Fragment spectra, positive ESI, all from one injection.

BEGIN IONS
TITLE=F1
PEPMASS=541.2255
541.2256 999 C24H38NaO12+ precursor
523.2161 5 C24H36NaO11+ loss of H2O
417.1357 9 C16H26NaO11+
409.1826 18 C19H30NaO8+
335.0938 17 C11H20NaO10+
199.0970 5 C10H15O4+
181.0863 7 C10H13O3+
165.0918 8 C10H13O2+
164.0792 10
163.0757 12 C10H11O2+
137.0961 12 C9H13O+
136.0842 6
135.0802 17 C9H11O+
107.0861 7 C8H11+
97.0290 5 C5H5O2+
END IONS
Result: Best ion formula, uncertain: C24H38NaO12+. Collision energy 27.5.

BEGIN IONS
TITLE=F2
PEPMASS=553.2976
553.2974 999 C27H46NaO10+ precursor
391.2456 13 C21H36NaO5+
259.0777 10
203.0526 6 C6H12NaO6+
185.0419 5 C6H10NaO5+
END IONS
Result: Best ion formula, uncertain: C27H46NaO10+. Collision energy 27.5.

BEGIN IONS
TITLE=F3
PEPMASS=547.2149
547.2147 489 C26H36NaO11+ precursor
386.1653 37
385.1615 999 C20H26NaO6+
367.1519 19
END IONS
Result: Best ion formula, uncertain: C26H36NaO11+. Collision energy 27.5.
Possible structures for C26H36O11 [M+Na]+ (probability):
  14% Gibberellin A38 glucosyl ester, C=C1CC23CC1(O)CCC2C12CCC(O)C(C)(C(=O)OC1)C2C3C(=O)OC1OC(CO)C(O)C(O)C1O
  86% something else

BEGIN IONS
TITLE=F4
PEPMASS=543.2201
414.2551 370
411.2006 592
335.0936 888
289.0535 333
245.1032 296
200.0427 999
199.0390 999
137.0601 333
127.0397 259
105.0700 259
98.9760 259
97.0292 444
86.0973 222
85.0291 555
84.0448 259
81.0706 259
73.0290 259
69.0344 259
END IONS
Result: Small ions: 127.0397 C6H7O3+, 105.0700 C8H9+, 97.0292 C5H5O2+, 86.0973 C5H12N+, 85.0291 C4H5O2+, 84.0448 C4H6NO+, 81.0706 C6H9+, 73.0290 C3H5O2+. Often a marker: 86.0973 (leucine or isoleucine immonium), 84.0448 (glutamate or glutamine fragment); isomers are possible. Collision energy 27.5.

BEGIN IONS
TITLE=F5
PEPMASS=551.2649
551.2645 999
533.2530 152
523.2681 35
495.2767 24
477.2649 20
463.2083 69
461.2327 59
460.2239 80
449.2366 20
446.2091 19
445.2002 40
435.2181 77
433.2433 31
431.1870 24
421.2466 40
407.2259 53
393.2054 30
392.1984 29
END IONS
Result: Losses from the precursor: C2H2O3 to 477.2649. Ranked ion formulas (unconfirmed): C31H34F3N4O2+ 0.25. Collision energy 27.5.

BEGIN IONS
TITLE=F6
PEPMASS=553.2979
553.2975 999 C27H46NaO10+ precursor
427.6873 5
391.2445 9 C21H36NaO5+
259.0798 7 C9H16NaO7+
203.0524 10 C6H12NaO6+
END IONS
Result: Best ion formula, uncertain: C27H46NaO10+. Collision energy 27.5.

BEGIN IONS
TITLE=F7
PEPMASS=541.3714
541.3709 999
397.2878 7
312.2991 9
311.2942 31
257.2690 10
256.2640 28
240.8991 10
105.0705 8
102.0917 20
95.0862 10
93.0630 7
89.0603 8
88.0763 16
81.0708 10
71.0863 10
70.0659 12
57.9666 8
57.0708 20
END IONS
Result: Small ions: 105.0705 C8H9+, 102.0917 C5H12NO+, 95.0862 C7H11+, 89.0603 C4H9O2+, 88.0763 C4H10NO+, 71.0863 C5H11+, 70.0659 C4H8N+. Often a marker: 89.0603 (polyethylene glycol unit), 70.0659 (proline immonium); isomers are possible. Collision energy 27.5.

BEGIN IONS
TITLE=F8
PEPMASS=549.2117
340.1293 264 C20H20O5+•
339.1220 820 C20H19O5+
307.0959 639 C19H15O4+
301.0700 239 C16H13O6+
264.0780 209 C17H12O3+•
251.1061 246 C17H15O2+
209.0805 213 C11H13O4+
187.0752 346 C12H11O2+
175.0753 239 C11H11O2+
174.0675 226 C11H10O2+•
167.0701 658 C9H11O3+
161.0598 254 C10H9O2+
153.0545 999 C8H9O3+
151.0749 249 C9H11O2+
125.0598 248 C7H9O2+
119.0491 395 C8H7O+
91.0547 406 C7H7+
65.0394 279 C5H5+
END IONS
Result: Best ion formula, uncertain: C31H33O9+. Collision energy 27.5.

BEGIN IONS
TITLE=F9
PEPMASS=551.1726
551.1729 999 C24H32NaO13+ precursor
520.2069 50
491.7878 6
491.2904 11
491.1521 10 C22H28NaO11+ loss of C2H4O2
421.1128 8
367.1292 13
357.1140 36
339.1346 16
279.1129 6
255.0829 6
245.0813 15 C14H13O4+
213.0732 18 C8H14NaO5+
169.0471 11 C6H10NaO4+
153.0521 5 C6H10NaO3+
137.0594 9 C8H9O2+
126.0288 5
125.0210 7 C4H6NaO3+
END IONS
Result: Best ion formula, uncertain: C24H32NaO13+. Collision energy 27.5.

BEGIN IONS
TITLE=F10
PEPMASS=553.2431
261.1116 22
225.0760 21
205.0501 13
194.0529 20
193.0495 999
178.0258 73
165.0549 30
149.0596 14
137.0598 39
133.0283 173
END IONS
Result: Ranked ion formulas (unconfirmed): C31H37O9+ 0.83. Under C31H37O9+: peaks explained: 193.0495 C10H9O4+, 133.0283 C8H5O2+. Collision energy 27.5.

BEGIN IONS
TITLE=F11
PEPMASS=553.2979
553.2975 999 C27H46NaO10+ precursor
483.2201 14 C22H36NaO10+ loss of C5H10
468.3885 5
415.1945 10 C18H32NaO9+
391.2460 8 C21H36NaO5+
359.1315 6 C14H24NaO9+
345.1161 6 C13H22NaO9+
331.0978 22
259.0789 13 C9H16NaO7+
203.0517 23
201.0375 14 C6H10NaO6+
185.0420 16 C6H10NaO5+
95.0108 7 C3H4NaO2+
84.0190 6
END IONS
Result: Composition C27H46NaO10+; not identified further. Collision energy 27.5.

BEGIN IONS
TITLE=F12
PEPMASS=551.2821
551.2817 999 C27H44NaO10+ precursor
389.2312 22 C21H34NaO5+
353.2411 8
297.0951 8 C12H18NaO7+
258.0305 8
91.0547 8 C7H7+
END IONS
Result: Best ion formula, uncertain: C27H44NaO10+. Collision energy 27.5.

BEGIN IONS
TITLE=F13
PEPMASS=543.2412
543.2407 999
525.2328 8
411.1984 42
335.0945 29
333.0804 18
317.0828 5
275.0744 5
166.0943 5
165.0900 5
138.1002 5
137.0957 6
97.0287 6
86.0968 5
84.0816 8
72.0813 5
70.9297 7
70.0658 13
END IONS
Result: Losses from the precursor: H2O to 525.2328, C5H8O4 to 411.1984. Small ions: 97.0287 C5H5O2+, 86.0968 C5H12N+, 84.0816 C5H10N+, 72.0813 C4H10N+, 70.0658 C4H8N+. Often a marker: 84.0816 (lysine or pipecolate immonium), 70.0658 (proline immonium); isomers are possible. Ranked ion formulas (unconfirmed): C28H33F2N4O5+ 0.10. Collision energy 27.5.

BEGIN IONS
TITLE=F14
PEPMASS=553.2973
553.2974 999 C27H46NaO10+ precursor
535.2919 6
391.2457 9 C21H36NaO5+
259.0793 11 C9H16NaO7+
203.0543 6 C8H11O6+
57.8886 6
END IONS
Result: Best ion formula, uncertain: C27H46NaO10+. Collision energy 27.5.

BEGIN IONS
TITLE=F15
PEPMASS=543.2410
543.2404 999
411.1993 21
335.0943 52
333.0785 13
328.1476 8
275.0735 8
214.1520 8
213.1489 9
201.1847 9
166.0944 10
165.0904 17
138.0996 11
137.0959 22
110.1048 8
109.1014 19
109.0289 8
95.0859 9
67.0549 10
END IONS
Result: Losses from the precursor: C5H8O4 to 411.1993. Small ions: 109.1014 C8H13+, 109.0289 C6H5O2+, 95.0859 C7H11+, 67.0549 C5H7+. Collision energy 27.5.

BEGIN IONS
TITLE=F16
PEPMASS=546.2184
384.1496 19
335.1331 50 C14H23O9+
191.0912 51 C8H15O5+
177.0544 86 C10H9O3+
146.0890 15
145.0857 999 C7H13O3+
145.0285 44 C9H5O2+
131.0702 67 C6H11O3+
127.0753 167 C7H11O2+
127.0389 26
117.0335 20
113.0600 58 C6H9O2+
97.0288 25
85.0653 55 C5H9O+
85.0288 26
81.0339 16
71.0498 324 C4H7O+
69.0342 31
END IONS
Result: Best ion formula, uncertain: C24H36NO13+. Collision energy 27.5.

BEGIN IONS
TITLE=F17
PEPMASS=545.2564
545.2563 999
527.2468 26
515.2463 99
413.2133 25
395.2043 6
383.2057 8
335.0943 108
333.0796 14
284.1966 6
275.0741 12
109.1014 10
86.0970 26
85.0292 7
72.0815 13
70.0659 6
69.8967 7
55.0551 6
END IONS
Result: Losses from the precursor: H2O to 527.2468, CH2O to 515.2463, C5H8O4 to 413.2133. Small ions: 109.1014 C8H13+, 86.0970 C5H12N+, 85.0292 C4H5O2+, 72.0815 C4H10N+, 70.0659 C4H8N+, 55.0551 C4H7+. Often a marker: 86.0970 (leucine or isoleucine immonium); isomers are possible. Collision energy 27.5.

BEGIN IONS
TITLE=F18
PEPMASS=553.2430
385.0909 408 C20H17O8+
357.0966 910 C19H17O7+
325.0700 839 C18H13O6+
304.0945 209 C16H16O6+•
303.0856 140 C16H15O6+
297.0755 393 C17H13O5+
265.0501 169 C16H9O4+
249.0545 204 C16H9O3+
221.0601 368 C15H9O2+
207.0648 420 C11H11O4+
205.0496 582 C11H9O4+
193.0499 159 C10H9O4+
177.0549 225 C10H9O3+
167.0337 476 C8H7O4+
162.0314 132 C9H6O3+•
153.0547 267 C8H9O3+
113.0236 999 C5H5O3+
85.0290 238 C4H5O2+
END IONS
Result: Best ion formula, uncertain: C31H37O9+. Collision energy 27.5.

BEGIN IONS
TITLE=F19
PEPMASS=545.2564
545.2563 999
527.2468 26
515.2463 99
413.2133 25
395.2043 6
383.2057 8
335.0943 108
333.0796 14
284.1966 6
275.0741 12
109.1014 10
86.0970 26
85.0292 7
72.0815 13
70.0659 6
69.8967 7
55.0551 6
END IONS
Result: Losses from the precursor: H2O to 527.2468, CH2O to 515.2463, C5H8O4 to 413.2133. Small ions: 109.1014 C8H13+, 86.0970 C5H12N+, 85.0292 C4H5O2+, 72.0815 C4H10N+, 70.0659 C4H8N+, 55.0551 C4H7+. Often a marker: 86.0970 (leucine or isoleucine immonium); isomers are possible. Collision energy 27.5.

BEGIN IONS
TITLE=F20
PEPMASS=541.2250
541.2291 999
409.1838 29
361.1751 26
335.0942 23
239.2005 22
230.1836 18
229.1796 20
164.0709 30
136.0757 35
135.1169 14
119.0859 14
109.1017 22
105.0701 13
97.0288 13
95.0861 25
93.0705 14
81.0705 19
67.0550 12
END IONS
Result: Losses from the precursor: C5H8O4 to 409.1838. Small ions: 135.1169 C10H15+, 119.0859 C9H11+, 109.1017 C8H13+, 105.0701 C8H9+, 97.0288 C5H5O2+, 95.0861 C7H11+, 93.0705 C7H9+, 81.0705 C6H9+, 67.0550 C5H7+. Ranked ion formulas (unconfirmed): C21H37N2O14+ 0.24. Collision energy 27.5.

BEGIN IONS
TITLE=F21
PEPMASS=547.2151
547.2143 999 C26H36NaO11+ precursor
385.1596 20
347.0942 11 C12H20NaO10+
223.0948 7 C10H16NaO4+
185.0413 8 C6H10NaO5+
180.0745 7
179.0703 14 C10H11O3+
159.0416 35 C8H8NaO2+
137.0594 11 C8H9O2+
127.0390 5 C6H7O3+
END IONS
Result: Likely formula C26H36O11 ([M+Na]+, ion C26H36NaO11+). Collision energy 27.5.
Possible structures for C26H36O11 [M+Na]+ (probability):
  46% COc1cc(CC(CO)C(CO)Cc2ccc(OC3OC(CO)C(O)C(O)C3O)c(OC)c2)ccc1O
  5% COc1cc(CC(CO)c2cc(CCCO)cc(OC)c2OC2OC(CO)C(O)C(O)C2O)ccc1O
  49% something else

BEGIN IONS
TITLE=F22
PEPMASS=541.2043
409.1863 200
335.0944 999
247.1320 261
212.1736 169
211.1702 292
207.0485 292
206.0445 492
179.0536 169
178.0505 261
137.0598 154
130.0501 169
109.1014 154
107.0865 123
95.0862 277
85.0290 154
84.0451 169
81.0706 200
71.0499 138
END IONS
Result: Small ions: 130.0501 C5H8NO3+, 109.1014 C8H13+, 95.0862 C7H11+, 85.0290 C4H5O2+, 84.0451 C4H6NO+, 81.0706 C6H9+, 71.0499 C4H7O+. Often a marker: 84.0451 (glutamate or glutamine fragment); isomers are possible. Collision energy 27.5.

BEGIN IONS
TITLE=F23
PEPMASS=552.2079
355.1178 135 C20H19O6+
343.1172 327 C19H19O6+
337.1073 76
325.1066 309 C19H17O5+
307.0965 110
293.0800 133 C18H13O4+
292.0724 57
265.0855 136 C17H13O3+
237.0906 46 C16H13O2+
207.0650 68 C11H11O4+
205.0648 64 C15H9O+
201.0541 111 C12H9O3+
175.1480 84 C13H19+
137.0596 999 C8H9O2+
133.1012 115 C10H13+
122.0365 55
119.0854 61 C9H11+
85.0289 137 C4H5O2+
END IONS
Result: [M+NH4]+ of C26H30O12; a weak lead is Aegineoside, COc1cc(C2Oc3c(OC)cc(C=CC(=O)O)cc3C2CO)ccc1OC1OC(CO)C(O)C(O)C1O or something close to it. Class: 2-arylbenzofuran flavonoids. Collision energy 27.5.

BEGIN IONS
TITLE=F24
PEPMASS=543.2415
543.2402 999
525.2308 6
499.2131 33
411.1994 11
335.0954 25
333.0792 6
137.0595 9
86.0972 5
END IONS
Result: Losses from the precursor: H2O to 525.2308, C5H8O4 to 411.1994. Small ions: 86.0972 C5H12N+. Often a marker: 86.0972 (leucine or isoleucine immonium); isomers are possible. Collision energy 27.5.

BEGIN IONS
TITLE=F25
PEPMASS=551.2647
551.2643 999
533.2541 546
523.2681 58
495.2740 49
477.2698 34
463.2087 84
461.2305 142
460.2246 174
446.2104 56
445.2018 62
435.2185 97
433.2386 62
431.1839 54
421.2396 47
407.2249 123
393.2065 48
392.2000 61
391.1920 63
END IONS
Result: Losses from the precursor: H2O to 533.2541. Collision energy 27.5.

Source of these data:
Organism listed for the study: Clematis chinensis
MS platform: Q Exactive
Study: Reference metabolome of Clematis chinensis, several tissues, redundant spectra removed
